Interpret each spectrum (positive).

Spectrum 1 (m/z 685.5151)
- 133.086:1000 "C6H13O3+"
- 177.112:532 "C8H17O4+"
- 89.060:448 "C4H9O2+"
- 683.436:343
- 85.102:126 "C6H13+"
- 221.138:98 "C10H21O5+"
- 117.092:80 "C6H13O2+"
- 127.149:78 "C9H19+"
- 134.090:66
- 683.909:66
- 113.132:65 "C8H17+"
- 178.118:55
- 87.045:53 "C4H7O2+"
- 503.310:53 "C22H47O12+"
- 315.290:49 "C19H39O3+"
- 271.265:48 "C17H35O2+"
- 131.070:47 "C6H11O3+"
- 111.117:46 "C8H15+"
- 265.165:46 "C12H25O6+"
- 682.431:46
- 125.132:45 "C9H17+"
- 619.447:44
- 371.232:44
- 99.117:41 "C7H15+"
- 641.492:41
- 227.236:40
- 428.272:34
- 651.379:33
- 175.095:32
- 384.748:31
- 685.514:30 "precursor"
- 69.070:27
- 406.258:26
- 114.136:26
- 305.249:24
- 450.286:24
Call: C35H73O12+; most likely C35H72O12 as [M+H]+. No structure assigned. Likely class: Organooxygen compounds. RT 7.2 min.
Structure candidates for C35H72O12 [M+H]+, most likely first: 42% CCCCCCCCCCCCCOCCOCCOCCOCCOCCOCCOCCOCCOCCOCCOCCO | 5% CC(C)CCCCCCCCCCOCCOCCOCCOCCOCCOCCOCCOCCOCCOCCOCCO | 53% other

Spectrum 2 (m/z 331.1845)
- 149.056:1000 "C7H10NaO2+"
- 105.032:212
- 150.061:122
- 163.074:107
- 331.185:66 "precursor"
- 119.046:46 "C6H8NaO+"
- 106.037:32
- 197.013:30
- 247.084:27
- 178.996:27
- 121.100:25
Call: Tentatively 2-(2-heptoxyethoxy)ethyl benzoate, CCCCCCCOCCOCCOC(=O)c1ccccc1 (C18H28O4, [M+Na]+). RT 6.4 min.
Structure candidates for C18H28O4 [M+Na]+, most likely first: 58% 2-(2-heptoxyethoxy)ethyl benzoate, CCCCCCCOCCOCCOC(=O)c1ccccc1 | 42% other

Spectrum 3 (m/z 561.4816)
- 561.480:1000 "precursor"
- 559.375:125
- 543.469:119 "C36H63O3+ loss of H2O"
- 307.259:101 "C20H35O2+"
- 419.383:99 "C28H51O2+"
- 293.243:76 "C19H33O2+"
- 405.369:70 "C27H49O2+"
- 449.356:64 "C28H49O4+"
- 463.373:60 "C29H51O4+ loss of C7H14"
- 321.274:60
- 544.475:57
- 95.084:56 "C7H11+"
- 279.229:51 "C18H31O2+"
- 109.099:48 "C8H13+"
- 391.350:48
- 137.129:47
- 420.385:45
- 433.398:43 "C29H53O2+"
- 431.352:39 "C28H47O3+"
- 81.070:38 "C6H9+"
- 123.114:36
- 431.381:36
- 435.341:35 "C27H47O4+"
- 151.145:33
- 121.100:33 "C9H13+"
- 209.151:32 "C13H21O2+"
- 173.130:31 "C13H17+"
- 525.463:30 "C36H61O2+ loss of 2 H2O"
- 406.375:30
- 477.388:29 "C30H53O4+ loss of C6H12"
- 335.286:29
- 147.115:26 "C11H15+"
- 165.161:26
- 195.135:24 "C12H19O2+"
- 559.191:24
- 179.176:23
Call: The ion is C36H65O4+. Likely class: Fatty Acyls. RT 6.8 min.

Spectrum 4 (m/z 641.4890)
- 133.086:1000 "C6H13O3+"
- 89.061:424 "C4H9O2+"
- 177.112:322 "C8H17O4+"
- 639.410:234
- 221.141:96
- 85.102:90 "C6H13+"
- 134.089:73
- 178.116:70
- 113.133:66 "C8H17+"
- 117.091:66 "C6H13O2+"
- 87.046:53
- 71.088:51
- 127.147:50 "C9H19+"
- 315.291:49 "C19H39O3+"
- 111.117:48 "C8H15+"
- 459.282:46 "C20H43O11+"
- 265.167:45
- 406.261:44
- 641.480:43 "precursor"
- 415.253:42 "C18H39O10+"
- 183.208:40
- 384.247:38
- 125.133:38
- 271.268:38
- 340.212:38
- 406.764:37
- 175.099:36
- 161.118:35
- 99.117:35
- 607.349:35
- 597.463:33
- 638.421:31
- 90.062:31
- 239.150:31
- 371.229:26
- 340.726:26
Call: C33H69O11+; most likely C33H68O11 as [M+H]+. No structure assigned. Likely class: Organooxygen compounds. This scan alone may not settle the call. RT 7.2 min.
Structure candidates for C33H68O11 [M+H]+, most likely first: 27% C13-Alcohol-10-ethoxylate, CCCCCCCCCCCCCOCCOCCOCCOCCOCCOCCOCCOCCOCCOCCO | 73% other

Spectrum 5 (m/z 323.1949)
- 136.998:1000 "C3H6O4P+"
- 155.007:159
- 109.004:117 "C2H6O3P+"
- 138.002:52
- 211.070:45
Call: Best ion formula, uncertain: C15H32O5P+. This scan alone may not settle the call. RT 6.4 min.
Structure candidates for C15H31O5P [M+H]+, most likely first: 27% butyl 3-dibutoxyphosphorylpropanoate, CCCCOC(=O)CCP(=O)(OCCCC)OCCCC | 73% other

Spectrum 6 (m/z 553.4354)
- 133.086:1000 "C6H13O3+"
- 89.061:670 "C4H9O2+"
- 551.360:653
- 177.113:416 "C8H17O4+"
- 85.102:143 "C6H13+"
- 371.233:97
- 134.091:91
- 221.137:76 "C10H21O5+"
- 117.092:59 "C6H13O2+"
- 127.150:58 "C9H19+"
- 125.133:53 "C9H17+"
- 113.132:53 "C8H17+"
- 384.246:51
- 340.222:48
- 289.166:47 "C14H25O6+"
- 97.101:44 "C7H13+"
- 327.199:44 "C14H31O8+"
- 239.150:43 "C10H23O6+"
- 509.406:43 "C27H57O8+ loss of C2H4O"
- 333.190:42
- 99.117:42 "C7H15+"
- 111.116:39
- 271.262:38
- 551.279:38
- 527.313:36
- 71.088:34
- 107.069:34
- 419.229:34
- 87.047:33
- 195.125:33
- 362.238:32
- 283.178:32
- 318.202:32
- 553.431:31 "precursor"
- 166.095:30
- 406.267:29
Call: C29H61O9+; most likely C29H60O9 as [M+H]+. No structure assigned. Likely class: Organooxygen compounds. This scan alone may not settle the call. RT 7.2 min.
Structure candidates for C29H60O9 [M+H]+, most likely first: 19% CCCCCCCCCCCCCOCCOCCOCCOCCOCCOCCOCCOCCO | 81% other

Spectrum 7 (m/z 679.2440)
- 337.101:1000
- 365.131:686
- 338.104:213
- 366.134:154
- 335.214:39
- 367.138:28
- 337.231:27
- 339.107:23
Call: Best ion formula, uncertain: C38H40NaO10+. Another ion of the same compound would help confirm this. RT 6.5 min.

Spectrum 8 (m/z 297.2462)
- 169.124:1000 "C10H17O2+"
- 95.087:273 "C7H11+"
- 109.103:235 "C8H13+"
- 155.144:219
- 81.071:191 "C6H9+"
- 135.118:153 "C10H15+"
- 279.237:97
- 121.102:87 "C9H13+"
- 170.128:79
- 107.088:79
- 123.119:73
- 127.112:63 "C8H15O+"
- 93.072:63
- 153.128:61 "C10H17O+"
- 137.132:51 "C10H17+"
- 149.134:50
- 147.120:47
- 181.162:46
- 79.055:39
- 179.143:39
- 169.161:36
- 117.071:36
- 145.100:33
- 251.237:33
- 131.087:32
- 133.102:32
- 96.090:31
- 137.098:29
- 67.056:29
- 127.078:29
- 173.131:27
- 91.055:27
- 105.071:26
- 113.062:25
- 183.175:25
- 119.089:25
Call: The ion is C18H33O3+. This scan alone may not settle the call. RT 7.0 min.

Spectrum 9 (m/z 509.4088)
- 133.087:1000
- 89.061:757
- 507.332:639
- 177.113:328
- 327.202:141 "C14H31O8+"
- 85.103:138 "C6H13+"
- 333.187:122
- 134.090:105
- 71.087:104 "C5H11+"
- 289.163:95
- 362.233:84
- 283.176:82 "C12H27O7+"
- 97.103:76
- 340.224:67
- 221.140:66
- 377.219:62
- 375.203:56
- 99.120:53
- 117.093:51
- 419.222:51
- 87.045:50 "C4H7O2+"
- 385.263:50
- 144.078:46
- 318.212:43
- 239.150:43 "C10H23O6+"
- 457.323:42
- 127.151:40
- 274.182:39
- 296.195:39
- 195.125:38
Call: Best ion formula, uncertain: C27H57O8+. RT 7.3 min.
Structure candidates for C27H56O8 [M+H]+, most likely first: 21% CCCCCCCCCCCCCOCCOCCOCCOCCOCCOCCOCCO | 4% CC(C)CCCCCCCCCCOCCOCCOCCOCCOCCOCCOCCO | 75% other

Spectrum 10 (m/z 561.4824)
- 561.481:1000 "precursor"
- 559.374:217
- 543.468:145
- 419.383:121 "C28H51O2+"
- 307.259:116 "C20H35O2+"
- 405.368:105 "C27H49O2+"
- 109.100:88 "C8H13+"
- 321.276:85 "C21H37O2+"
- 463.377:83 "C29H51O4+ loss of C7H14"
- 449.359:82 "C28H49O4+"
- 95.086:80 "C7H11+"
- 209.149:66
- 477.388:60 "C30H53O4+ loss of C6H12"
- 391.354:56 "C26H47O2+"
- 445.362:52 "C29H49O3+"
- 293.241:52
- 464.376:51
- 121.099:50
- 125.094:50 "C8H13O+"
- 163.072:50
- 137.131:50 "C10H17+"
- 111.113:47
- 420.385:43
- 165.160:41
- 97.102:40 "C7H13+"
- 406.369:38
- 147.115:36 "C11H15+"
- 322.275:36
- 93.068:35
- 195.136:35 "C12H19O2+"
- 139.111:34 "C9H15O+"
- 177.163:33 "C13H21+"
- 151.143:32
- 179.174:31
- 544.470:30
- 123.113:30
Call: Best ion formula, uncertain: C36H65O4+. This scan alone may not settle the call. RT 6.7 min.

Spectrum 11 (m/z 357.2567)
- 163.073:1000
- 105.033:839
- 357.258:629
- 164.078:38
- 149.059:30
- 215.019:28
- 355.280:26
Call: Tentative formulas, best first: C19H37N2O2S+ (score 0.19, explains 80%). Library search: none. RT 6.6 min.

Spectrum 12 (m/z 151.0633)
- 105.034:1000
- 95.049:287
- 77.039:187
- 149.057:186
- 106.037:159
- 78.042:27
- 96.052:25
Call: Best ion formula, uncertain: C6H7N4O+. This scan alone may not settle the call. Much of the strong signal is not assigned to this ion. RT 6.1 min.

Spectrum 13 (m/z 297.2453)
- 169.123:1000 "C10H17O2+"
- 95.087:379 "C7H11+"
- 183.140:353
- 81.071:272 "C6H9+"
- 109.102:197 "C8H13+"
- 155.146:178
- 169.160:150 "C11H21O+"
- 135.118:128 "C10H15+"
- 93.072:108
- 67.057:101
- 121.103:98
- 170.128:96
- 251.238:91 "C17H31O+ loss of CH2O2"
- 107.085:77 "C8H11+"
- 119.087:71 "C9H11+"
- 137.135:67
- 131.088:64
- 279.237:62
- 123.117:55 "C9H15+"
- 127.114:55
- 149.136:55
- 105.070:53 "C8H9+"
- 186.225:52
- 181.160:47 "C12H21O+"
- 83.052:46
- 153.123:42
- 133.104:41
- 127.076:38
- 233.229:38
- 97.064:34
- 79.058:32
- 91.055:31
- 117.072:30
- 147.116:30
- 183.175:30
- 297.243:30 "precursor"
Call: The ion is C18H33O3+. This scan alone may not settle the call. RT 7.0 min.

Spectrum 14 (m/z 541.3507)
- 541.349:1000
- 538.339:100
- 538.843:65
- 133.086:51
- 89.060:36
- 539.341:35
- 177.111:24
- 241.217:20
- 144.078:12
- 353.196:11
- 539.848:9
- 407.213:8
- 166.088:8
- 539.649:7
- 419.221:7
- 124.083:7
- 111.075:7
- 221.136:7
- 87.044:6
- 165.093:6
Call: Low-mass fragments fit 89.060 C4H9O2+, 87.044 C4H7O2+. Possible markers: 89.060 (polyethylene glycol unit). Formula: undetermined. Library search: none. RT 7.1 min.

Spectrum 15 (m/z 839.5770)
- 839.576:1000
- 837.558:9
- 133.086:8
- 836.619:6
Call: Best ion formula, uncertain: C41H84NaO15+. This scan alone may not settle the call. RT 7.2 min.

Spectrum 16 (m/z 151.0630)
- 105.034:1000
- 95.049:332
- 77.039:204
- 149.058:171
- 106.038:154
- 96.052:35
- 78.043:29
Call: The ion is C6H7N4O+. This scan alone may not settle the call. Much of the strong signal is not assigned to this ion. RT 6.1 min.

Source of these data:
Species: Homo sapiens
MS platform: maXis
Study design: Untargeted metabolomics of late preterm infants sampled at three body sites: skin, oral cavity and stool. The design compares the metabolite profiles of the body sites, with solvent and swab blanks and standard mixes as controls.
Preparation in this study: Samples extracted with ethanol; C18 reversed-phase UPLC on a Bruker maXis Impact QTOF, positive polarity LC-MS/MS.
Method: C18 RP-UPLC maXis Impact positive mode
Material: skin swab
Clinical group: healthy late preterm infant
